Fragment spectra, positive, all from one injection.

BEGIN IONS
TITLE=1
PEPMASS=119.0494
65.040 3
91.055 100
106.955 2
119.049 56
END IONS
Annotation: Best ion formula, uncertain: C8H7O+. Confidence 0.84. Collision energy 27.5.
Peak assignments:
  119.049 = C8H7O+ precursor
  91.055 = C7H7+ (CO lost)
Possible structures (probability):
  Benzofuran, c1ccc2occc2c1 as [M+H]+: 27%
  Phenylacetic acid, O=C(O)Cc1ccccc1 as [M+H-H2O]+: 5%
  Isobenzofuran, c1ccc2cocc2c1 as [M+H]+: 3%
  not listed: 65%

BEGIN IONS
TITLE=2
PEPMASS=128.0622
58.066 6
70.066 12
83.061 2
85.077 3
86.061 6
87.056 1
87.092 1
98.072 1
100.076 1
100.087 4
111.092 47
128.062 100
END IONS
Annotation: Unknown. Collision energy 27.5.

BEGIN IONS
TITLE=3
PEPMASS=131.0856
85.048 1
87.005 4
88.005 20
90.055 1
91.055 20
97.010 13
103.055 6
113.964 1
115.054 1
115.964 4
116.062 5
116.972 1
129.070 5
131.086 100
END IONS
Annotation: Best ion formula, uncertain: C10H11+. Collision energy 27.5.

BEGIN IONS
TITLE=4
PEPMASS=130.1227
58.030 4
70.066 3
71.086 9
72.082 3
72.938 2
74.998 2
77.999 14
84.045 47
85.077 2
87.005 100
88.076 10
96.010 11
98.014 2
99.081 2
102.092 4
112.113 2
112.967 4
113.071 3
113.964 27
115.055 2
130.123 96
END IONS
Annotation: Best ion formula, uncertain: C7H16NO+. Some main peaks are unassigned, so the spectrum may be mixed. Collision energy 27.5.

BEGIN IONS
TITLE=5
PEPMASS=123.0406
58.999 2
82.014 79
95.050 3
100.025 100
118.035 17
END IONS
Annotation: Reads as magnesium adduct ion (MgC4H7N2O+). Confidence 0.75. Collision energy 27.5.

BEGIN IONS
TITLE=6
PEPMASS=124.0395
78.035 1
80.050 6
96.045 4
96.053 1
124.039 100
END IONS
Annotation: Tentatively nicotinic acid, O=C(O)c1cccnc1 (C6H5NO2, [M+H]+). Likely class: Pyridines and derivatives. Confidence 0.60. Collision energy 27.5.
Peak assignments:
  124.039 = C6H6NO2+ precursor
  96.045 = C5H6NO+ (CO lost)
  80.050 = C5H6N+ (CO2 lost)
  78.035 = C5H4N+ (CH2O2 lost)
Possible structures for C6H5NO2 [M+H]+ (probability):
  nicotinic acid, O=C(O)c1cccnc1: 60%
  Isonicotinic acid, O=C(O)c1ccncc1: 10%
  not listed: 30%

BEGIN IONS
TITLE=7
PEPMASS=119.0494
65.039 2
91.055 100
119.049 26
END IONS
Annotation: Best ion formula, uncertain: C8H7O+. Confidence 0.84. Collision energy 27.5.
Peak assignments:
  119.049 = C8H7O+ precursor
  91.055 = C7H7+ (CO lost)
Possible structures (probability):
  Benzofuran, c1ccc2occc2c1 as [M+H]+: 27%
  Phenylacetic acid, O=C(O)Cc1ccccc1 as [M+H-H2O]+: 5%
  Isobenzofuran, c1ccc2cocc2c1 as [M+H]+: 3%
  not listed: 65%

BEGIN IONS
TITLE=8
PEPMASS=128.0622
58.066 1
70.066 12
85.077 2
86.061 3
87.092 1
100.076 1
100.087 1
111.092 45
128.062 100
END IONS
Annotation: No annotation. Collision energy 27.5.

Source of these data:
Study organism: Taxus wallichiana var. chinensis
Mass spectrometer: Q Exactive
Project: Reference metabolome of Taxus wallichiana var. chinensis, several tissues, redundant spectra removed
